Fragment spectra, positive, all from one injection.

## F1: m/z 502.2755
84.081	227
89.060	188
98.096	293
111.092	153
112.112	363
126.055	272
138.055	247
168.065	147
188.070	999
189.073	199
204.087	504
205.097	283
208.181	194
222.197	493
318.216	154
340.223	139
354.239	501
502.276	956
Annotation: Neutral losses: C6H10O5 to 340.223. By mass alone: 138.055 C7H8NO2+, 126.055 C6H8NO2+, 112.112 C7H14N+, 111.092 C6H11N2+, 98.096 C6H12N+, 89.060 C4H9O2+, 84.081 C5H10N+. Possible markers: 89.060 (polyethylene glycol unit), 84.081 (lysine or pipecolate immonium). Formula: undetermined. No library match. Retention 0.9 min.

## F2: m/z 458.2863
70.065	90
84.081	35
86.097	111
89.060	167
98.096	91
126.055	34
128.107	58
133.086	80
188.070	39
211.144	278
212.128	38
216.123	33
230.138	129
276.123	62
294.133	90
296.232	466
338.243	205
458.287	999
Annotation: By mass alone: 128.107 C7H14NO+, 98.096 C6H12N+, 89.060 C4H9O2+, 86.097 C5H12N+, 84.081 C5H10N+, 70.065 C4H8N+. Possible markers: 89.060 (polyethylene glycol unit), 86.097 (leucine or isoleucine immonium), 70.065 (proline immonium). Formula: undetermined. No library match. Retention 0.9 min.

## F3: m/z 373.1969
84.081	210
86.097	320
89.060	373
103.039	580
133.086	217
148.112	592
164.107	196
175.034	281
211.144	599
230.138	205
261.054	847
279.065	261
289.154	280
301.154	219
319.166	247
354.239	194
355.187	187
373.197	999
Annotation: Ion formula C17H29N2O7+; adduct and structure open. Likely class: Carboxylic acids and derivatives. This scan alone may not settle the call. Confidence 0.93. Retention 1.0 min.
Assigned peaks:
  m/z 84.081 C5H10N+
  m/z 86.097 C5H12N+
  m/z 89.060 C4H9O2+
  m/z 103.039 C4H7O3+
  m/z 148.112 C10H14N+
  m/z 164.107 C10H14NO+
  m/z 175.034 C5H7N2O5+
  m/z 211.144 C11H19N2O2+
  m/z 230.138 C11H20NO4+
  m/z 289.154 C16H21N2O3+ (CH8O4 lost)
  m/z 301.154 C17H21N2O3+ (H8O4 lost)
  m/z 319.166 C17H23N2O4+ (3 H2O lost)
  m/z 355.187 C17H27N2O6+ (H2O lost)
  m/z 373.197 C17H29N2O7+ (precursor)

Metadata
Organism or sample type: Homo sapiens
Instrument: Q Exactive
Study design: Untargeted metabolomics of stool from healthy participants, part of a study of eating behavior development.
This injection: extract: ethanol-water (9:1); clinical group: healthy; method: C18 RP-UHPLC, Q Exactive, positive mode; material: stool
Data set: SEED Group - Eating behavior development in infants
